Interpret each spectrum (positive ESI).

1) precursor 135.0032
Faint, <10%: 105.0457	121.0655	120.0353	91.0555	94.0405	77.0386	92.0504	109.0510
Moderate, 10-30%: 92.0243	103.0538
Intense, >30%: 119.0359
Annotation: No confident formula. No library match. Eluted at 0.3 min.

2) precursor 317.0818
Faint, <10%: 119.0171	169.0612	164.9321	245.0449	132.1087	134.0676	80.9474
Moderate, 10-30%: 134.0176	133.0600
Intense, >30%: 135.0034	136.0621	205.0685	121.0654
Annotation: Small ions: 169.0612 C7H9N2O3+, 136.0621 C5H6N5+, 121.0654 C8H9O+. No confident formula. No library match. Eluted at 0.3 min.

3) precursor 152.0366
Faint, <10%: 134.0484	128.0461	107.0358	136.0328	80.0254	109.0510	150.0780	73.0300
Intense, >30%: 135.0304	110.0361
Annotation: No confident formula. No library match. Eluted at 0.3 min.

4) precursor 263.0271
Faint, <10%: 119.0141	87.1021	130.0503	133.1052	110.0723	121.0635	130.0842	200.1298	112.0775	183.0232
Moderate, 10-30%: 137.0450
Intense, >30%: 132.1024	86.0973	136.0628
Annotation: No confident formula. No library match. Eluted at 0.3 min.

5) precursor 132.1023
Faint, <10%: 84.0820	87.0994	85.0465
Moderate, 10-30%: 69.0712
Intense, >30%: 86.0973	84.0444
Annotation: Mass differences fit CH2O2 to 86.0973. [M+H]+ of C6H13NO2; a weak lead is Leucine, CC(C)CC(N)C(=O)O or something close to it. Class: Carboxylic acids and derivatives. Eluted at 0.4 min.
Structure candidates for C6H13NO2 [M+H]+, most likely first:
  0.62 Leucine, CC(C)CC(N)C(=O)O
  0.05 Isoleucine, CCC(C)C(N)C(=O)O
  0.33 not listed

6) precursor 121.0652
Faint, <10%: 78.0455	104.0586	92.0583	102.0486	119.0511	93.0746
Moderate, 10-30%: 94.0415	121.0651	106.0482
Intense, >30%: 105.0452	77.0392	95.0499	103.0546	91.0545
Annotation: Mass differences fit H2O to 103.0546, CH2O to 91.0545. Composition C8H9O+; not identified further. Eluted at 0.4 min.

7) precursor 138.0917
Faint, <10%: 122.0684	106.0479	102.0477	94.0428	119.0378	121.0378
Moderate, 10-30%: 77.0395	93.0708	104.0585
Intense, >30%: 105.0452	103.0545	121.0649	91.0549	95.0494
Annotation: Mass differences fit NH3 to 121.0649, H2O + NH3 to 103.0545, CH3NO to 93.0708. Fragment formulas: 121.0649 C8H9O+, 103.0545 C8H7+, 95.0494 C6H7O+, 91.0549 C7H7+. Composition C8H12NO+; not identified further. Class: Benzene and substituted derivatives. Eluted at 0.4 min.

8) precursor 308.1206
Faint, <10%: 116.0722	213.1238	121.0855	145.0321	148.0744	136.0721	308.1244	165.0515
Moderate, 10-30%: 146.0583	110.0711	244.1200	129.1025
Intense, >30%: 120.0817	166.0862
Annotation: Small ions: 129.1025 C6H13N2O+, 120.0817 C8H10N+, 110.0711 C5H8N3+. Tentative formulas, best first: C9H18N5O7+ 0.25. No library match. Eluted at 0.5 min.

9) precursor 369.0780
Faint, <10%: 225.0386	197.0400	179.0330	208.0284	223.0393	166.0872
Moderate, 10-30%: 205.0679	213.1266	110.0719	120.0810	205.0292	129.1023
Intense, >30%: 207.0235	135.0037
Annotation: Small ions: 166.0872 C9H12NO2+, 129.1023 C6H13N2O+, 120.0810 C8H10N+, 110.0719 C5H8N3+. No confident formula. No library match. Eluted at 0.6 min.

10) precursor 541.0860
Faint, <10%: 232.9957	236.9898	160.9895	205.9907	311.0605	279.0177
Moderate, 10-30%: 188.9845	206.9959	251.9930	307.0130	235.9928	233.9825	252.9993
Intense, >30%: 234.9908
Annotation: Tentative formulas, best first: C18H22N4NaO12S+ 0.13. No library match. Eluted at 0.7 min.

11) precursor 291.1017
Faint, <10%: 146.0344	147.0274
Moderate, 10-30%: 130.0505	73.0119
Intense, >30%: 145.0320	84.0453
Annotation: [M+H]+ of C11H18N2O5S, probably Glutamyl-S-allylcysteine, C=CCSCC(NC(=O)CCC(N)C(=O)O)C(=O)O. Class: Carboxylic acids and derivatives. Eluted at 0.7 min.
Structure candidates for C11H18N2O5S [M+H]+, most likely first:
  0.82 Glutamyl-S-allylcysteine, C=CCSCC(NC(=O)CCC(N)C(=O)O)C(=O)O
  0.18 not listed

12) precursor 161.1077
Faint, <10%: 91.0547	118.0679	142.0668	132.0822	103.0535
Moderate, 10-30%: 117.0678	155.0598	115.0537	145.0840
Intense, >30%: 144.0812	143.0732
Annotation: Mass differences fit NH3 to 144.0812. [M+H]+ of C10H12N2, probably Tryptamine, NCCc1c[nH]c2ccccc12. Class: Indoles and derivatives. Eluted at 1.3 min.
Structure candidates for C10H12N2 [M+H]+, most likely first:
  0.83 Tryptamine, NCCc1c[nH]c2ccccc12
  0.17 not listed

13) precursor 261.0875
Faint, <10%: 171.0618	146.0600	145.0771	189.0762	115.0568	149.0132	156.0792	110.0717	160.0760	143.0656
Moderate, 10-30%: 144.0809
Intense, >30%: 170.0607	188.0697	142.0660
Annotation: Main product ions: 170.0607 C11H8NO+, 146.0600 C9H8NO+, 145.0771 C9H9N2+, 144.0809 C10H10N+, 142.0660 C10H8N+. Tentatively O=C(O)C1Cc2c([nH]c3ccccc23)C(C(=O)O)N1 (C13H12N2O4, [M+H]+). Eluted at 1.7 min.
Structure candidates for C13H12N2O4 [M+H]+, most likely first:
  0.58 O=C(O)C1Cc2c([nH]c3ccccc23)C(C(=O)O)N1
  0.42 not listed

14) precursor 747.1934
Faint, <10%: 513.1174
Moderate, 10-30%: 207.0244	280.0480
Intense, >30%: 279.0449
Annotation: Tentative formulas, best first: C30H39N2O18S+ 0.77. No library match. Eluted at 2.8 min.

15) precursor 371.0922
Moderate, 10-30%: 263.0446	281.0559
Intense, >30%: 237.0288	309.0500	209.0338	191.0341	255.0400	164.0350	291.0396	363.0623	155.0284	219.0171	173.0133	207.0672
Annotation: No confident formula. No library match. Eluted at 2.9 min.

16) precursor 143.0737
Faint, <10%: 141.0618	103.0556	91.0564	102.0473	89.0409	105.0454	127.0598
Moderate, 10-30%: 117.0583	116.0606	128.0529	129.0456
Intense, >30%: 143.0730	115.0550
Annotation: Small ions: 115.0550 C9H7+. No confident formula. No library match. Eluted at 3.0 min.

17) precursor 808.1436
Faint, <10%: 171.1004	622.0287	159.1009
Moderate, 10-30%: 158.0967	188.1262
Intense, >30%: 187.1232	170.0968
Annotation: Small ions: 170.0968 C12H12N+, 158.0967 C11H12N+. No confident formula. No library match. Eluted at 3.0 min.

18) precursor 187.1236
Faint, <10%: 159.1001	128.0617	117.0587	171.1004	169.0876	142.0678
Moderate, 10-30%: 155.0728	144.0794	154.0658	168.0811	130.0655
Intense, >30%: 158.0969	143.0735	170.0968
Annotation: Mass differences fit NH3 to 170.0968. Tentatively Tetrahydroharman, CC1NCCc2c1[nH]c1ccccc21 (C12H14N2, [M+H]+). Eluted at 3.0 min.
Structure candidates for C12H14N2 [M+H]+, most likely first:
  0.63 Tetrahydroharman, CC1NCCc2c1[nH]c1ccccc21
  0.06 1-methyl-2,3,4,5-tetrahydro-1H-pyrido[4,3-b]indole, CC1NCCc2[nH]c3ccccc3c21
  0.31 not listed

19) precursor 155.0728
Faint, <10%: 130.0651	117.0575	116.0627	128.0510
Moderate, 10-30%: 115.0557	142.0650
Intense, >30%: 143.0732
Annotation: Small ions: 142.0650 C10H8N+. No confident formula. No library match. Eluted at 3.0 min.

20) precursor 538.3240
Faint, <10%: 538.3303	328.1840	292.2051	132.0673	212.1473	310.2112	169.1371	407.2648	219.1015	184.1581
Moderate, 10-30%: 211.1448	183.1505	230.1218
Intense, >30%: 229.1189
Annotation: Fragment formulas: 229.1189 C10H17N2O4+, 211.1448 C11H19N2O2+. Ion C26H44N5O7+, likely [M+H]+ of C26H43N5O7; structure open. Eluted at 3.4 min.
Structure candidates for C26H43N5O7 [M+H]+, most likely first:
  0.11 CC(C)CC(N)C(=O)N1CCCC1C(=O)NC(C(=O)N1CCCC1C(=O)N1CC(O)CC1C(=O)O)C(C)C (in silico)
  0.89 not listed

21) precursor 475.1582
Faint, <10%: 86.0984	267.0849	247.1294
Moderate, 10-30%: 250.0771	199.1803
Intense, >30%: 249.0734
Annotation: Best ion formula, uncertain: C22H28NaO10+. Eluted at 3.5 min.

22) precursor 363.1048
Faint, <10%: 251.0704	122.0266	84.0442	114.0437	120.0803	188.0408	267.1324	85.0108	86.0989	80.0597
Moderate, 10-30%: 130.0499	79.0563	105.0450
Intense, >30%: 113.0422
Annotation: Ion C14H23N2O5S2+, likely [M+H]+ of C14H22N2O5S2; structure open. Class: Carboxylic acids and derivatives. Eluted at 3.6 min.
Structure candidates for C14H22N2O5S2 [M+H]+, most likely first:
  0.20 O=C(CCC(NCC=CC=CCS)C(=O)O)NC(CS)C(=O)O (in silico)
  0.80 not listed

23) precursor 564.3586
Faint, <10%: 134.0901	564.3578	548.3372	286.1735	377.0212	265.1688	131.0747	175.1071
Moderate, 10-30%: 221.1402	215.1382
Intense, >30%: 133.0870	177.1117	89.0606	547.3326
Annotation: Mass differences fit NH3 to 547.3326. [M+NH4]+ of C24H50O13: dodecaethylene glycol, OCCOCCOCCOCCOCCOCCOCCOCCOCCOCCOCCOCCO. Class: Organooxygen compounds. A better scan would help confirm this. Eluted at 3.8 min.
Structure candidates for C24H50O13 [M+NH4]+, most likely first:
  0.93 dodecaethylene glycol, OCCOCCOCCOCCOCCOCCOCCOCCOCCOCCOCCOCCO
  0.07 not listed

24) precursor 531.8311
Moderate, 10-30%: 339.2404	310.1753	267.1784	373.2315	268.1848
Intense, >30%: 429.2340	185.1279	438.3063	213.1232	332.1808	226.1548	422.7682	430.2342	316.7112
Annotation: No confident formula. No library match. Eluted at 3.9 min.

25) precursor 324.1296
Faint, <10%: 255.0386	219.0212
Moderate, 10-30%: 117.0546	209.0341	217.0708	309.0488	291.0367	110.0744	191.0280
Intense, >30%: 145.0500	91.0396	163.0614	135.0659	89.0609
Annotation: Tentatively CC(O)C(=O)OC(C)C(=O)OC(C)C(=O)OC(C)C(=O)O (C12H18O9, [M+NH4]+). Class: Carboxylic acids and derivatives. Eluted at 3.9 min.
Structure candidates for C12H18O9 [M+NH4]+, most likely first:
  0.56 CC(O)C(=O)OC(C)C(=O)OC(C)C(=O)OC(C)C(=O)O
  0.05 CC(O)C(=O)OC(C)C(=O)OCCC(=O)OCCC(=O)O
  0.05 CC(OC(=O)C(C)OC(C)C(=O)OC(C)C(=O)O)C(=O)O
  0.34 not listed

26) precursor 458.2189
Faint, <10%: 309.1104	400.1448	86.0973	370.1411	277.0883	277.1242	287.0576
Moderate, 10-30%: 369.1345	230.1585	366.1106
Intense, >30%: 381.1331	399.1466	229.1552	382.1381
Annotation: Mass differences fit C3H9N to 399.1466. Small ions: 86.0973 C5H12N+. No confident formula. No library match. Eluted at 4.0 min.

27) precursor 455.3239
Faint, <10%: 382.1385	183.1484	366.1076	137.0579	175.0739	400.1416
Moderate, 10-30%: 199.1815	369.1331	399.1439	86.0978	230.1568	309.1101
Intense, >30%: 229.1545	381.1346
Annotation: Ion C23H43N4O5+, likely [M+H]+ of C23H42N4O5; structure open. Eluted at 4.0 min.

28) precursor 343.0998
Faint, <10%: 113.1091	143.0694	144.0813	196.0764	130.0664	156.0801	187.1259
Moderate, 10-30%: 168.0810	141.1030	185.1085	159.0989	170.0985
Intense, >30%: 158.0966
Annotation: Small ions: 141.1030 C7H13N2O+. No confident formula. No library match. Eluted at 4.1 min.

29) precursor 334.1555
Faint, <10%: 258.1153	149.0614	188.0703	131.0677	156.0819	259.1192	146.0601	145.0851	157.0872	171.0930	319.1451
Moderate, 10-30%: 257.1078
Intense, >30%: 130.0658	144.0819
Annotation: Assigned ions: 144.0819 C10H10N+, 130.0658 C9H8N+. Ion C20H20N3O2+, likely [M+H]+ of C20H19N3O2; structure open. Class: Indoles and derivatives. Eluted at 4.2 min.
Structure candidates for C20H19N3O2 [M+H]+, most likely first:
  0.30 O=C(O)C(Cc1c[nH]c2ccccc12)NCc1c[nH]c2ccccc12
  0.05 CC1(OC(=O)C(N)Cc2c[nH]c3ccccc23)C=Nc2ccccc21
  0.65 not listed

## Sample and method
Source given for the study: food metagenome
Instrument: maXis
Food category: food_source_plant
Material: Sauerkraut_canned_low_sodium
Method: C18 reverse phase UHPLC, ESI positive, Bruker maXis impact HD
Setting: solid material, frozen
Extract: ethanol-water (19:1)
Dataset: GFOP - Food - Beverage - Data set 1
Keywords: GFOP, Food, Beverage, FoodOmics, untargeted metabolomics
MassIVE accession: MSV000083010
